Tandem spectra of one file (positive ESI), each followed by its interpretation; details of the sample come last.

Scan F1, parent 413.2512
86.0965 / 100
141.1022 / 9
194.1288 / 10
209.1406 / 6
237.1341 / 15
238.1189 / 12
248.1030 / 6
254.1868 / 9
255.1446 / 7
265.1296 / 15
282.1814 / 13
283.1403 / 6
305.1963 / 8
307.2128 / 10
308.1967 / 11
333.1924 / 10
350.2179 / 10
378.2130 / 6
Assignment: Low-mass fragments fit 141.1022 C7H13N2O+, 86.0965 C5H12N+. Possible markers: 86.0965 (leucine or isoleucine immonium). No formula scored well. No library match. It comes off at 3.1 min.

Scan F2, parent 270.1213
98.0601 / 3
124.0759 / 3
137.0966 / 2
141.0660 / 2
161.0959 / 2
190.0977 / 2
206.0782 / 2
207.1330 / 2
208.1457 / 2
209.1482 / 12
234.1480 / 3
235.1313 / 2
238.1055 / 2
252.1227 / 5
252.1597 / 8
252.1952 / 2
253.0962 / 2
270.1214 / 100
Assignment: Composition C13H17N3NaO2+; not identified further. Another ion of the same compound would help confirm this. It comes off at 2.7 min.

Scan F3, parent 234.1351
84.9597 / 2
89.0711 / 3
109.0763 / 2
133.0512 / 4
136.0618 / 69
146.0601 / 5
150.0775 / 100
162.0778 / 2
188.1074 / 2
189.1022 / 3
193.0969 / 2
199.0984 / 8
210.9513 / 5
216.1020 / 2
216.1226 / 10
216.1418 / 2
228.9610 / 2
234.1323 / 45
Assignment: Assigned ions: 199.0984 C11H11N4+, 150.0775 C6H8N5+, 146.0601 C9H8NO+, 136.0618 C5H6N5+. C11H16N5O+; most likely C11H15N5O as [M+H]+. No structure assigned. Class: Imidazopyrimidines. It comes off at 2.9 min.

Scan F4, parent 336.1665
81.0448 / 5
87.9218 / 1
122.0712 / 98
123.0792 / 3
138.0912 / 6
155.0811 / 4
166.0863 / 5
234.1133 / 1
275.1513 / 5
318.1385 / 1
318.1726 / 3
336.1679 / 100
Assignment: Low-mass fragments fit 138.0912 C8H12NO+, 122.0712 C6H8N3+, 81.0448 C4H5N2+. Ranked ion formulas (unconfirmed): C15H22N5O4+ 0.56. The first would be C15H21N5O4 as [M+H]+. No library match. It comes off at 2.8 min.

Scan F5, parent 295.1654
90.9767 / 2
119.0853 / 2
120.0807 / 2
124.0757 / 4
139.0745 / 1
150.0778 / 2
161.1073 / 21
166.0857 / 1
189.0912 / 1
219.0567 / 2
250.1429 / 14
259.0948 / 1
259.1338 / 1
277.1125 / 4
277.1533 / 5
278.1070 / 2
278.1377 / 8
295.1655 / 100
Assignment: Tentative composition C15H23N2O4+. This scan alone may not settle the call. It comes off at 3.0 min.

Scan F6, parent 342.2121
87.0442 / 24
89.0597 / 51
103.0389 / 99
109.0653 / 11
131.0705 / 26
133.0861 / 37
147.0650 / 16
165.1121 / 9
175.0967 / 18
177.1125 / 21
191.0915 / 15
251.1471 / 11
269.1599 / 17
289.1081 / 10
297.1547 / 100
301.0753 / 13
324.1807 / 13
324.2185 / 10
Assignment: Losses from the precursor: C2H7N to 297.1547. [M+NH4]+ of C14H28O8; a weak lead is CCOC(=O)COCCOCCOCCOCCOCCO or something close to it. It comes off at 3.0 min.
Structure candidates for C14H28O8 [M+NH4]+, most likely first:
  CCOC(=O)COCCOCCOCCOCCOCCO 0.42
  something else 0.58

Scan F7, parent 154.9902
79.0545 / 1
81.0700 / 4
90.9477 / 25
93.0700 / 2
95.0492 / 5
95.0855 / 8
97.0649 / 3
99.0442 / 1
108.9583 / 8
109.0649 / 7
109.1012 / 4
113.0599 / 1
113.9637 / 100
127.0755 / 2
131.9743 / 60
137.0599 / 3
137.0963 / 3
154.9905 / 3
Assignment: Likely iron adduct ion: FeC4H7N2O+. It comes off at 3.1 min.

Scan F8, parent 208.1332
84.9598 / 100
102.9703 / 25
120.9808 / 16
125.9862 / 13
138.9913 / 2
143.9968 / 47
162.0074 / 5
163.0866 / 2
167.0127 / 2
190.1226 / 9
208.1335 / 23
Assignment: Composition C12H18NO2+; not identified further. This scan alone may not settle the call. Much of the strong signal is not assigned to this ion. It comes off at 3.0 min.

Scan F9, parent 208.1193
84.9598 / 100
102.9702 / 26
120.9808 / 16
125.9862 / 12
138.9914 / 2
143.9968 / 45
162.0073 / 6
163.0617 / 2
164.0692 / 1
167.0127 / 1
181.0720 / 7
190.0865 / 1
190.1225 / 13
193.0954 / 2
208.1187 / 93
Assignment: Tentative composition C9H14N5O+. Another ion of the same compound would help confirm this. Much of the strong signal is not assigned to this ion. It comes off at 2.8 min.

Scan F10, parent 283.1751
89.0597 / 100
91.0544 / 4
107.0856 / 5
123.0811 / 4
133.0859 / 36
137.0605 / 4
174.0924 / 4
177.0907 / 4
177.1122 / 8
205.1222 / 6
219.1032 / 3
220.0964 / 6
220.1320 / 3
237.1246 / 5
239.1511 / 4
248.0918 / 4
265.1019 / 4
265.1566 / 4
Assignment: Fragments: 177.1122 C8H17O4+, 133.0859 C6H13O3+, 107.0856 C8H11+, 89.0597 C4H9O2+. Likely Hexaethylene glycol, OCCOCCOCCOCCOCCOCCO (C12H26O7, [M+H]+). It comes off at 2.9 min.
Structure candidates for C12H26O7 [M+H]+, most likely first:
  Hexaethylene glycol, OCCOCCOCCOCCOCCOCCO 0.80
  something else 0.20

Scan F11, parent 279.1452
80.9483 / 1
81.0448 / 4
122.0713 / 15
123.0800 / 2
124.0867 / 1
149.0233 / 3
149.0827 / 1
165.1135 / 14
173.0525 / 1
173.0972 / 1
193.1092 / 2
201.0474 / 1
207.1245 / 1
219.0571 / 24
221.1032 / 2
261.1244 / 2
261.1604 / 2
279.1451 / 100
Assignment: Tentative composition C13H19N4O3+. The call may need more than this one scan. It comes off at 2.8 min.

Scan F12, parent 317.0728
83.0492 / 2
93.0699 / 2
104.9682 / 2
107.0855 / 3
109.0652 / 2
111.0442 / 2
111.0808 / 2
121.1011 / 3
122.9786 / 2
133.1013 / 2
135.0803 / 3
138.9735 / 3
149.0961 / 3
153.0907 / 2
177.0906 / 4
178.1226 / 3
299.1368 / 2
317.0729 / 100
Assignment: Low-mass fragments fit 135.0803 C9H11O+, 111.0442 C6H7O2+, 109.0652 C7H9O+, 107.0855 C8H11+, 83.0492 C5H7O+. No formula scored well. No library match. It comes off at 3.1 min.

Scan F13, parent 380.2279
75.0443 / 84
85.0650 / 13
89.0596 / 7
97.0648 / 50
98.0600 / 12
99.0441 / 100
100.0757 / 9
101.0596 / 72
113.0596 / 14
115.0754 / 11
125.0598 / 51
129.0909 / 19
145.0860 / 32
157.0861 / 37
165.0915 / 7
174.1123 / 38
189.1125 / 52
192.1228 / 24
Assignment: Tentative composition C17H34NO8+. This scan alone may not settle the call. It comes off at 2.9 min.

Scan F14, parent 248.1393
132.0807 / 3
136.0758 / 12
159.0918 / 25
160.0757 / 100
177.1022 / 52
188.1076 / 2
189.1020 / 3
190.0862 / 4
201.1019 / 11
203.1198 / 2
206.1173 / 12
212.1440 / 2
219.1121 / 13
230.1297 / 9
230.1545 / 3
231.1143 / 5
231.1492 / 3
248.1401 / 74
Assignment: [M+H]+ of C13H17N3O2; best candidate, uncertain: 3-amino-N-[2-(5-hydroxy-1H-indol-3-yl)ethyl]propanamide, NCCC(=O)NCCc1c[nH]c2ccc(O)cc12. Class: Indoles and derivatives. It comes off at 2.8 min.
Structure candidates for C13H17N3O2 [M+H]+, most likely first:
  3-amino-N-[2-(5-hydroxy-1H-indol-3-yl)ethyl]propanamide, NCCC(=O)NCCc1c[nH]c2ccc(O)cc12 0.68
  something else 0.32

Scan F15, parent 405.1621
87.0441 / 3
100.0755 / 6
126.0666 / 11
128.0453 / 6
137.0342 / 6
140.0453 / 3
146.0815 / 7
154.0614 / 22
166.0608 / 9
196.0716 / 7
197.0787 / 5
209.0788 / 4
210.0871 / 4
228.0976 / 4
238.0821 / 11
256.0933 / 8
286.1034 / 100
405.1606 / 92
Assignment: Low-mass fragments fit 154.0614 C6H8N3O2+, 146.0815 C6H12NO3+, 100.0755 C5H10NO+. Ranked ion formulas (unconfirmed): C15H25N4O9+ 0.18. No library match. It comes off at 3.0 min.

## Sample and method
Source given for the study: environmental samples
Acquired on: Q Exactive
Sample: setting: oxycline; extract: solid phase extraction (PPL), methanol; material: dissolved organic matter from seawater (PPL extract); method: C18 reverse phase, Q Exactive, positive ESI
Dataset: Lab ETNP 2017 and 2018
Tags: DOM, marine metabolomes
